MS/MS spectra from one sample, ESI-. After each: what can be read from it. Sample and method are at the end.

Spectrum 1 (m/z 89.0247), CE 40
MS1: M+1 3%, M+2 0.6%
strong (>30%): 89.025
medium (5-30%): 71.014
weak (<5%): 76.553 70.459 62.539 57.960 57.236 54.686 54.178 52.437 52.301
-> Ion formula C3H5O3-; adduct and structure open. May be an in-source fragment. Observed at 849 s.

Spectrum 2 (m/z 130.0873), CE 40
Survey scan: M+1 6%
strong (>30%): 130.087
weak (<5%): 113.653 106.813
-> Ion formula C6H12NO2-; adduct and structure open. This scan alone may not settle the call. Observed at 849 s.

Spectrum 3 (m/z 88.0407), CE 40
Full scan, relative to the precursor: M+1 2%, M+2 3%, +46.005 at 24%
strong (>30%): 88.041 [C3H6NO2- precursor]
medium (5-30%): 71.014 [C3H3O2- loss of NH3]
weak (<5%): 72.993 59.014 [C2H3O2- loss of CH3N]
-> Likely formula C3H7NO2 ([M-H]-, ion C3H6NO2-). Observed at 854 s.
Possible structures for C3H7NO2 [M-H]- (probability): Alanine, CC(N)C(=O)O: 0.27; beta-Alanine, NCCC(=O)O: 0.07; none of these: 0.66

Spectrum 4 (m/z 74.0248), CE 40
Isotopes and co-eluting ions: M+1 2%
strong (>30%): 74.025 [C2H4NO2- precursor]
medium (5-30%): 57.993 [CNO2- loss of CH4]
weak (<5%): 54.311
-> Likely formula C2H5NO2 ([M-H]-, ion C2H4NO2-). This scan alone may not settle the call. Observed at 854 s.
Possible structures for C2H5NO2 [M-H]- (probability): Acetohydroxamic acid, CC(=O)NO: 0.39; 1-(hydroxyamino)ethenol, C=C(O)NO: 0.03; Glycine, NCC(=O)O: 0.03; none of these: 0.55

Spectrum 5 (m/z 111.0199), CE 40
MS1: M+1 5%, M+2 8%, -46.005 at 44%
strong (>30%): 111.020 [C4H3N2O2- precursor]
weak (<5%): 70.227 68.014 [C3H2NO- loss of HNCO] 67.030 [C3H3N2- loss of CO2] 62.259
-> Ion formula C4H3N2O2-; adduct and structure open. Observed at 868 s.

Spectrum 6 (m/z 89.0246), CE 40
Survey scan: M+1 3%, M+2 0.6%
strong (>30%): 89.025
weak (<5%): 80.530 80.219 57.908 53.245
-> Ion formula C3H5O3-; adduct and structure open. May be an in-source fragment. Observed at 873 s.

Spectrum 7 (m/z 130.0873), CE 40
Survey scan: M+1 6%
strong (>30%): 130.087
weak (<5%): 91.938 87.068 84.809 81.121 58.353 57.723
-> Ion formula C6H12NO2-; adduct and structure open. This scan alone may not settle the call. Observed at 873 s.

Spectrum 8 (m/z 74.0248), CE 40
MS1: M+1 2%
strong (>30%): 74.025 [C2H4NO2- precursor]
medium (5-30%): 57.993 [CNO2- loss of CH4]
weak (<5%): 51.584 51.347
-> Tentatively Acetohydroxamic acid, CC(=O)NO (C2H5NO2, [M-H]-). This scan alone may not settle the call. Observed at 878 s.
Possible structures for C2H5NO2 [M-H]- (probability): Acetohydroxamic acid, CC(=O)NO: 0.69; Glycine, NCC(=O)O: 0.03; none of these: 0.28

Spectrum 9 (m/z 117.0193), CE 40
strong (>30%): 117.019 [C4H5O4- precursor] 73.030 [C3H5O2- loss of CO2] 59.014 [C2H3O2- loss of C2H2O2]
medium (5-30%): 99.009 [C4H3O3- loss of H2O] 75.009 [C2H3O3- loss of C2H2O] 74.025 72.009 71.050
weak (<5%): 89.024 82.883
-> Tentatively Succinic acid, O=C(O)CCC(=O)O (C4H6O4, [M-H]-). The spectrum may be mixed. Observed at 880 s.
Possible structures for C4H6O4 [M-H]- (probability): Succinic acid, O=C(O)CCC(=O)O: 0.56; none of these: 0.44

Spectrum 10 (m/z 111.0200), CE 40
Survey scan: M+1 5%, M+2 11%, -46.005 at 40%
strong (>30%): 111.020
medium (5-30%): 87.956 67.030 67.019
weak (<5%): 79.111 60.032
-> Ion formula C4H3N2O2-; adduct and structure open. Observed at 880 s.

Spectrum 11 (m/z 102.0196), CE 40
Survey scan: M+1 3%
strong (>30%): 102.020 [C3H4NO3- precursor] 57.034
medium (5-30%): 85.030 74.025 [C2H4NO2- loss of CO] 73.030 59.014 [C2H3O2- loss of HNCO] 58.030 [C2H4NO- loss of CO2] 56.041
-> Ion formula C3H4NO3-; adduct and structure open. Class: Carboxylic acids and derivatives. Observed at 884 s.

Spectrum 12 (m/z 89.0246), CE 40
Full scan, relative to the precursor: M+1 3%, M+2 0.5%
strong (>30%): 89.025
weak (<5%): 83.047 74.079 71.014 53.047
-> Tentative composition C3H5O3-. Observed at 885 s.

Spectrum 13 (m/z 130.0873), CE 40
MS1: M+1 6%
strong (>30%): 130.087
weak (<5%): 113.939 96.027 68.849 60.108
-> Ion formula C6H12NO2-; adduct and structure open. This scan alone may not settle the call. Observed at 885 s.

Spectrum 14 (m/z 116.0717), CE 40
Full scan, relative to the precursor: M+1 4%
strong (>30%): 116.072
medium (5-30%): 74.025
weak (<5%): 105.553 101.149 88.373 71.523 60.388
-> Ion formula C5H10NO2-; adduct and structure open. This scan alone may not settle the call. Observed at 887 s.

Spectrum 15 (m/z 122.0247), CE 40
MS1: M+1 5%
strong (>30%): 122.025 [C6H4NO2- precursor] 78.035 [C5H4N- loss of CO2]
weak (<5%): 67.072
-> Likely formula C6H5NO2 ([M-H]-, ion C6H4NO2-). This scan alone may not settle the call. Observed at 889 s.
Possible structures for C6H5NO2 [M-H]- (probability): nicotinic acid, O=C(O)c1cccnc1: 0.32; Isonicotinic acid, O=C(O)c1ccncc1: 0.09; none of these: 0.59

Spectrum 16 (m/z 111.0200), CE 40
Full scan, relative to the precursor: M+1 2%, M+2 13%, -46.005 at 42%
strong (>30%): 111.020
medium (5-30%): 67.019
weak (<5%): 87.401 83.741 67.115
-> Ion formula C4H3N2O2-; adduct and structure open. This scan alone may not settle the call. Observed at 892 s.

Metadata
Sample origin: Mus musculus
Mass spectrometer: Thermo Q Exactive Orbitrap
Extract: 80% methanol
Material: T cells
Sample: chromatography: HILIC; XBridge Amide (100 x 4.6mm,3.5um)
